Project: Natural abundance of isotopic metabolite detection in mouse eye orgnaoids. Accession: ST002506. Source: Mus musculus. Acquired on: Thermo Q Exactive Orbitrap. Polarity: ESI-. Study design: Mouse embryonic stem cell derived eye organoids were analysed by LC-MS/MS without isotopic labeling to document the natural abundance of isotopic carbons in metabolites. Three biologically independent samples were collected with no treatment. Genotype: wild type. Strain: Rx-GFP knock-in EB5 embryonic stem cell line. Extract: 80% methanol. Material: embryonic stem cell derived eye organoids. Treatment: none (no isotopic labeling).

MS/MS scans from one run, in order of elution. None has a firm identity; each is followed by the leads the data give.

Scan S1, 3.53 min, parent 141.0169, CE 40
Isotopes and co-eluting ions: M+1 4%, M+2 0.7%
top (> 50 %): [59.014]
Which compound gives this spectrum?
Tentative composition C4H6NaO4-. Another ion of the same compound would help confirm this.
Assigned peaks: m/z 59.014 C2H3O2- (loss of C2H3NaO2)

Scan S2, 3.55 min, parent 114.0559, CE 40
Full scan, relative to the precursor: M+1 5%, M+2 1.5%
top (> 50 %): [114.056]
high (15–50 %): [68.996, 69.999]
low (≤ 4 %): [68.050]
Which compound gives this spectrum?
Tentative composition C5H8NO2-.

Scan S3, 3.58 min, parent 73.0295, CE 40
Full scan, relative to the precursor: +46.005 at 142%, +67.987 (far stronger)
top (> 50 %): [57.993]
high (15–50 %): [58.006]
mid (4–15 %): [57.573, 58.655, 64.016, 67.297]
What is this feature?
Ion C3H5O2-, likely [M-H]- of C3H6O2; structure open. Much of the strong signal is not assigned to this ion.

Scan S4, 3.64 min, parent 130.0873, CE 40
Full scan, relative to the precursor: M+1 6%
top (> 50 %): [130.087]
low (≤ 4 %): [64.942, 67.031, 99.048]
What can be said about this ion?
Ion formula C6H12NO2-; adduct and structure open.

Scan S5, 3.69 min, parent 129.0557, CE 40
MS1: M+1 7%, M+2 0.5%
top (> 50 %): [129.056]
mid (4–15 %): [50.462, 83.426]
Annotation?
Ion formula C6H9O3-; adduct and structure open. This scan alone may not settle the call.

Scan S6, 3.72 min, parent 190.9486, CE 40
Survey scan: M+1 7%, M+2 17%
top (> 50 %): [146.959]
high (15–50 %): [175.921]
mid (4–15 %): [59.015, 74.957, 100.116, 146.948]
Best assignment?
Tentative composition C7H3Cl2O2-. What was isolated is the M+2 isotope of that ion.

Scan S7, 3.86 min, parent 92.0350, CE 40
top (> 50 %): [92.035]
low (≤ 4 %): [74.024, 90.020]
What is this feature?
Tentative composition C2H6NO3-.

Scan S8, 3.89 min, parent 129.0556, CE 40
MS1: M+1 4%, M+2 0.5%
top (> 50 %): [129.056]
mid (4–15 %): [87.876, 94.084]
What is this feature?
Tentative composition C6H9O3-. This scan alone may not settle the call.

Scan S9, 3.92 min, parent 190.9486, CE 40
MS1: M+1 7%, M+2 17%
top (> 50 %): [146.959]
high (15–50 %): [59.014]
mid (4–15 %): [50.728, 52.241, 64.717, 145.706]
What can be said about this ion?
Tentative composition C7H3Cl2O2-. What was isolated is the M+2 isotope of that ion.

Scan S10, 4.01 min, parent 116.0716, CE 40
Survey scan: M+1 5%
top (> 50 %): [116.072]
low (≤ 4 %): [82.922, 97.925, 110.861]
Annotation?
Ion formula C5H10NO2-; adduct and structure open.

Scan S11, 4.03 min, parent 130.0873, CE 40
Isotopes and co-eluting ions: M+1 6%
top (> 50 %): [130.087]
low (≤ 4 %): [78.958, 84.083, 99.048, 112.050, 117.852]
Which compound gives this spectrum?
Ion formula C6H12NO2-; adduct and structure open.

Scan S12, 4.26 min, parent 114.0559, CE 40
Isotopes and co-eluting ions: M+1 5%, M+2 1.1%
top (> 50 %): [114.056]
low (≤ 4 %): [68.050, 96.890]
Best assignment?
Ion formula C5H8NO2-; adduct and structure open. This scan alone may not settle the call.
Assigned peaks: m/z 68.050 C4H6N- (loss of CH2O2); m/z 114.056 C5H8NO2- precursor

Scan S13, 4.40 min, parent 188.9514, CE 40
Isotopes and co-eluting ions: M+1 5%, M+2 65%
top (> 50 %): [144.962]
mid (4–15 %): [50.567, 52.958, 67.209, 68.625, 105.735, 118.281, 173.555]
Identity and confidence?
Ion C7H3Cl2O2-, likely [M-H]- of C7H4Cl2O2; structure open. This scan alone may not settle the call.
Assigned peaks: m/z 144.962 C6H3Cl2- (loss of CO2)
Chance of each structure for C7H4Cl2O2 [M-H]-: 2,4-Dichlorobenzoic acid, O=C(O)c1ccc(Cl)cc1Cl (0.36); 2,5-dichlorobenzoic acid, O=C(O)c1cc(Cl)ccc1Cl (0.12); 3,4-dichlorobenzoic acid, O=C(O)c1ccc(Cl)c(Cl)c1 (0.11); none of these (0.41)

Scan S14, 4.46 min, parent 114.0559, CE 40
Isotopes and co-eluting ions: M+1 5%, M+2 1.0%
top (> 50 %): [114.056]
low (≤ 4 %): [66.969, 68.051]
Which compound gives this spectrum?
Ion formula C5H8NO2-; adduct and structure open. This scan alone may not settle the call.
Assigned peaks: m/z 68.051 C4H6N- (loss of CH2O2); m/z 114.056 C5H8NO2- precursor

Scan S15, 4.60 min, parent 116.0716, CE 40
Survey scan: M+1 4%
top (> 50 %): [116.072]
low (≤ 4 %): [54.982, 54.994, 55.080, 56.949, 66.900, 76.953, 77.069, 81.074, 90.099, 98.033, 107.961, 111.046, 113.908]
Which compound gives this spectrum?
Tentative composition C5H10NO2-.

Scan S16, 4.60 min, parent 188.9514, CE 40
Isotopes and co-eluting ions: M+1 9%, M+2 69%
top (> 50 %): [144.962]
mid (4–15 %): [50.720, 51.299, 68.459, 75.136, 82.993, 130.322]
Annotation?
Ion C7H3Cl2O2-, likely [M-H]- of C7H4Cl2O2; structure open. This scan alone may not settle the call.
Assigned peaks: m/z 144.962 C6H3Cl2- (loss of CO2)
Chance of each structure for C7H4Cl2O2 [M-H]-: 2,4-Dichlorobenzoic acid, O=C(O)c1ccc(Cl)cc1Cl (0.36); 2,5-dichlorobenzoic acid, O=C(O)c1cc(Cl)ccc1Cl (0.12); 3,4-dichlorobenzoic acid, O=C(O)c1ccc(Cl)c(Cl)c1 (0.11); none of these (0.41)

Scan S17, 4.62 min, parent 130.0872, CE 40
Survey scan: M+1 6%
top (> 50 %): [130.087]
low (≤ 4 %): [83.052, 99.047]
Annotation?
Tentative composition C6H12NO2-.

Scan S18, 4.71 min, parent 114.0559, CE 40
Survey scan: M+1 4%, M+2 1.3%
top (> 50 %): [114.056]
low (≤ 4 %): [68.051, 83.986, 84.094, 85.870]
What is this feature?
Ion formula C5H8NO2-; adduct and structure open.

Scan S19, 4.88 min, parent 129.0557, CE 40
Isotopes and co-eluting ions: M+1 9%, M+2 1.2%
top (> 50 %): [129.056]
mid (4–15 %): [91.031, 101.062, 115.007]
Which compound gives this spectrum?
Ion formula C6H9O3-; adduct and structure open.

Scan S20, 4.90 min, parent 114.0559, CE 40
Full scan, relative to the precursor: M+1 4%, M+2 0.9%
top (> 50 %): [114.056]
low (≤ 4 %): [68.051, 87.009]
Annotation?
Ion formula C5H8NO2-; adduct and structure open.

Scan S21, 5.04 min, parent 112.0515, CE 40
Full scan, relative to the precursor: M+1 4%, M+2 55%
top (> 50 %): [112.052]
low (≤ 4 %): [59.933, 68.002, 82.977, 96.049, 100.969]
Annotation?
Ion formula C4H6N3O-; adduct and structure open.

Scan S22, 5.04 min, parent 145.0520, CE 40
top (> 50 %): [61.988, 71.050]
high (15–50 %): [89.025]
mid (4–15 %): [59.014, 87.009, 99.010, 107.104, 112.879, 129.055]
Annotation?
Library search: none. No formula scored well. Low-mass fragments fit 87.009 C3H3O3-, 71.050 C4H7O-, 59.014 C2H3O2-. The spectrum may be mixed.

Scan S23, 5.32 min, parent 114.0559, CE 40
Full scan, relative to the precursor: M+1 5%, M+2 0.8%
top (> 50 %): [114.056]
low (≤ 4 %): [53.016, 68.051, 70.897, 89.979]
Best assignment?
Ion formula C5H8NO2-; adduct and structure open.

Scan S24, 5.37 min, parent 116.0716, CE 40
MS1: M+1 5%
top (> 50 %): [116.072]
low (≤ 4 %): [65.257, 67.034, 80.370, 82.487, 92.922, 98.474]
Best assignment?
Ion formula C5H10NO2-; adduct and structure open. This scan alone may not settle the call.

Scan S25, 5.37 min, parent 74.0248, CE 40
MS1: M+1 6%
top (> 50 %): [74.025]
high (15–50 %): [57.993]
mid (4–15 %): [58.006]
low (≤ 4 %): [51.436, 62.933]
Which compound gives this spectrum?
Tentatively Acetohydroxamic acid, CC(=O)NO (C2H5NO2, [M-H]-).
Assigned peaks: m/z 57.993 CNO2- (loss of CH4); m/z 74.025 C2H4NO2- precursor
Chance of each structure for C2H5NO2 [M-H]-: Acetohydroxamic acid, CC(=O)NO (0.60); none of these (0.40)

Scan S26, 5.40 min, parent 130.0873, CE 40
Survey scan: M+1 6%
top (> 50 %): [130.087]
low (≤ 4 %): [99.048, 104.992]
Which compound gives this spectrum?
Ion formula C6H12NO2-; adduct and structure open. This scan alone may not settle the call.

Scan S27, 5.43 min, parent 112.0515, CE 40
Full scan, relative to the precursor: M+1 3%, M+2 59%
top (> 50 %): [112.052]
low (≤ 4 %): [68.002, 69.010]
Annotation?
Ion formula C4H6N3O-; adduct and structure open.
Assigned peaks: m/z 68.002 C2N2O-•; m/z 69.010 C2HN2O- (loss of C2H5N); m/z 112.052 C4H6N3O- precursor

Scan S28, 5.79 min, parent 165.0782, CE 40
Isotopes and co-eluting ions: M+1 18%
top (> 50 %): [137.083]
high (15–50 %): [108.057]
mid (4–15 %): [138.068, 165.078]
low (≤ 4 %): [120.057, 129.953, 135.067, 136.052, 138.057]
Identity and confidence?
Tentatively 4-amino-5-formamidomethyl-2-methylpyrimidine, Cc1ncc(CNC=O)c(N)n1 (C7H10N4O, [M-H]-).
Assigned peaks: m/z 108.057 C5H6N3- (loss of C2H3NO); m/z 137.083 C6H9N4- (loss of CO); m/z 138.068 C6H8N3O- (loss of HCN); m/z 165.078 C7H9N4O- precursor
Chance of each structure for C7H10N4O [M-H]-: 4-amino-5-formamidomethyl-2-methylpyrimidine, Cc1ncc(CNC=O)c(N)n1 (0.51); none of these (0.49)

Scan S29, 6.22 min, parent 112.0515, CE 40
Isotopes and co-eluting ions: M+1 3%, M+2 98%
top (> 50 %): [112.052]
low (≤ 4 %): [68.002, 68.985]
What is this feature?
Ion formula C4H6N3O-; adduct and structure open. This scan alone may not settle the call.
Assigned peaks: m/z 68.002 C2N2O-•; m/z 112.052 C4H6N3O- precursor
